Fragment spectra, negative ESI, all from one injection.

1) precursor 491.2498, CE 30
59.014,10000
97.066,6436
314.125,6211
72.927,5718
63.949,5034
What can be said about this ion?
Best ion formula, uncertain: C23H39O11-. This ion alone may not settle the call. RT 19.6 min.

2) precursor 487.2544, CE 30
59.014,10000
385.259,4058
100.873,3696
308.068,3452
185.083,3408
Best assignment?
Best ion formula, uncertain: C24H39O10-. Estimated probability 0.75. The spectrum may be mixed. RT 19.6 min.
Peaks:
  385.259 C21H37O6-
  59.014 C2H3O2-

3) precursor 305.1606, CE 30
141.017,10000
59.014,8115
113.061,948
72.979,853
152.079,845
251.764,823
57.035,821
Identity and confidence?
Best ion formula, uncertain: C14H25O7-. This scan alone may not settle the call. The spectrum may be mixed. RT 19.6 min.

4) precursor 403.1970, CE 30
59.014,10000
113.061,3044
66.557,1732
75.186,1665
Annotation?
Best ion formula, uncertain: C19H31O9-. Estimated probability 0.73. The spectrum may be mixed. RT 19.6 min.
Peaks:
  113.061 C6H9O2-
  59.014 C2H3O2-

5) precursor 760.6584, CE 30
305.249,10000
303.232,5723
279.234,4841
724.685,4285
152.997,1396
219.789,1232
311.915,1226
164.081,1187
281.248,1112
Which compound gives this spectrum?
Best ion formula, uncertain: C45H91ClNO5-. This ion alone may not settle the call. Estimated probability 0.60. RT 19.6 min.
Peaks:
  305.249 C20H33O2-
  303.232 C20H31O2-

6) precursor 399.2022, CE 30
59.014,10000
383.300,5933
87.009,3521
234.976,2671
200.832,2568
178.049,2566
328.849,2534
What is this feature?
Best ion formula, uncertain: C20H31O8-. Estimated probability 0.56. The spectrum may be mixed. RT 19.6 min.
Peaks:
  87.009 C3H3O3-
  59.014 C2H3O2-

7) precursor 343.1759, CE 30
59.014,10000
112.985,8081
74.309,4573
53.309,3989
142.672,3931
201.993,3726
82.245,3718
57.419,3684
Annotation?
Best ion formula, uncertain: C17H27O7-. Much of the strong signal is not assigned to this ion. The spectrum may be mixed. RT 19.6 min.

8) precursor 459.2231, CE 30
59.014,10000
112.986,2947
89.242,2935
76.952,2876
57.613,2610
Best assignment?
Best ion formula, uncertain: C22H35O10-. This ion alone may not settle the call. Much of the strong signal is not assigned to this ion. The spectrum may be mixed. RT 19.6 min.

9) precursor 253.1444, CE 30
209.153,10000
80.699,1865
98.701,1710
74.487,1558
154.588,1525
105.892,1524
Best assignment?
Composition C14H21O4-; not identified further. This scan alone may not settle the call. The spectrum may be mixed. RT 19.6 min.

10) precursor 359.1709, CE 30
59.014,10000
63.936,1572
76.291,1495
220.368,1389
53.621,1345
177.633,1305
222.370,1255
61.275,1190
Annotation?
Composition C17H27O8-; not identified further. This scan alone may not settle the call. Estimated probability 0.97. The spectrum may be mixed. RT 19.6 min.
Peaks:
  59.014 C2H3O2-

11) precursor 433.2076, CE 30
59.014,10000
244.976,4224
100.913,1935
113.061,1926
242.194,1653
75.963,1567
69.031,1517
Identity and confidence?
Best ion formula, uncertain: C20H33O10-. Estimated probability 0.50. The spectrum may be mixed. RT 19.6 min.
Peaks:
  113.061 C6H9O2-
  59.014 C2H3O2-

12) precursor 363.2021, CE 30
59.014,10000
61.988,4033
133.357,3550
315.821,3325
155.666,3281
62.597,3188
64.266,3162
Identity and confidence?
Best ion formula, uncertain: C17H31O8-. Much of the strong signal is not assigned to this ion. The spectrum may be mixed. RT 19.6 min.

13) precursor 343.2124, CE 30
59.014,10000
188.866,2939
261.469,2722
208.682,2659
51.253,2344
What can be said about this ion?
Composition C18H31O6-; not identified further. This scan alone may not settle the call. Much of the strong signal is not assigned to this ion. The spectrum may be mixed. RT 19.6 min.

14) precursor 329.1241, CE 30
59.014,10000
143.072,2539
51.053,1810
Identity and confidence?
Best ion formula, uncertain: C15H21O8-. Estimated probability 0.80. The spectrum may be mixed. RT 19.6 min.
Peaks:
  143.072 C7H11O3-
  59.014 C2H3O2-

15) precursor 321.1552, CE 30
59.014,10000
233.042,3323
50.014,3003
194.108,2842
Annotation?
Best ion formula, uncertain: C14H25O8-. Estimated probability 0.85. The spectrum may be mixed. RT 19.6 min.
Peaks:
  59.014 C2H3O2-

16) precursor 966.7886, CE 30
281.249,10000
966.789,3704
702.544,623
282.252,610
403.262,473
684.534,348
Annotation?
Likely formula C57H110NO8P ([M-H]-, ion C57H109NO8P-). Class: Glycerophospholipids. Estimated probability 0.99. RT 19.6 min.
Structure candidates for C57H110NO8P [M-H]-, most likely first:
  CCCCCCC=CCCCCCCCCCC(=O)OC(COC=CCCCCCCCCCCCCCCCC)COP(=O)(O)OCCNC(=O)CCCCCCCCCCCCCCC, p=0.27
  none of these, p=0.73
Peaks:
  966.789 precursor
  702.544 C39H77NO7P-
  403.262 C21H40O5P-
  281.249 C18H33O2-

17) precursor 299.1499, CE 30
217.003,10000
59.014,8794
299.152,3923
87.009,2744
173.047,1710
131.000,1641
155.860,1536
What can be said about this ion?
Best ion formula, uncertain: C15H23O6-. This scan alone may not settle the call. The spectrum may be mixed. RT 19.6 min.

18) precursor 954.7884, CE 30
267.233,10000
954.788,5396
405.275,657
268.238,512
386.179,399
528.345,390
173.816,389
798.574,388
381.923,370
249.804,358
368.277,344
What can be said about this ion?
Best ion formula, uncertain: C56H109NO8P-. Estimated probability 0.65. RT 19.6 min.
Peaks:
  954.788 precursor
  267.233 C17H31O2-

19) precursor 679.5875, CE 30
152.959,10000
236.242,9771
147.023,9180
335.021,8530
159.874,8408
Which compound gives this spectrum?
Best ion formula, uncertain: C42H79O6-. This scan alone may not settle the call. Much of the strong signal is not assigned to this ion. RT 19.6 min.

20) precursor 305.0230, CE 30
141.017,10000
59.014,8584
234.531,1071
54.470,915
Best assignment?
Probably not a sample metabolite as such: salt cluster ion, C8H12O8Na3-. Estimated probability 0.97. The spectrum may be mixed. RT 19.6 min.

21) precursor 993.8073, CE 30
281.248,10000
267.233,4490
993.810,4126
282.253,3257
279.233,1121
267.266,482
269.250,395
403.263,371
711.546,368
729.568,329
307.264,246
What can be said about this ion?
Tentatively CCCCCCCCC=CCCCCCCCCCCC=COCC(COP(=O)(O)OCCNC(=O)CCCCCCCCCCCCC)OC(=O)CCCCC=CCCCCCCCCCCC or a related isomer (C59H112NO8P, [M-H]-). Class: Glycerophospholipids. The selected precursor is its M+1 isotope peak. Estimated probability 0.52. RT 19.6 min.

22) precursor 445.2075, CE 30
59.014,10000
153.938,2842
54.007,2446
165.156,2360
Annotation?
Best ion formula, uncertain: C21H33O10-. This scan alone may not settle the call. Estimated probability 0.87. The spectrum may be mixed. RT 19.6 min.
Peaks:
  59.014 C2H3O2-

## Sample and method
Source: Caenorhabditis elegans
Mass spectrometer: Thermo Orbitrap ID-X Tribrid
Medium: NGM plates with OP50, 51 mM NaCl
Genotype: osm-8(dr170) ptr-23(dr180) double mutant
Time: day 1 adult
Material: whole worms (day 1 adults)
Method: negative mode lipidomics, C18
This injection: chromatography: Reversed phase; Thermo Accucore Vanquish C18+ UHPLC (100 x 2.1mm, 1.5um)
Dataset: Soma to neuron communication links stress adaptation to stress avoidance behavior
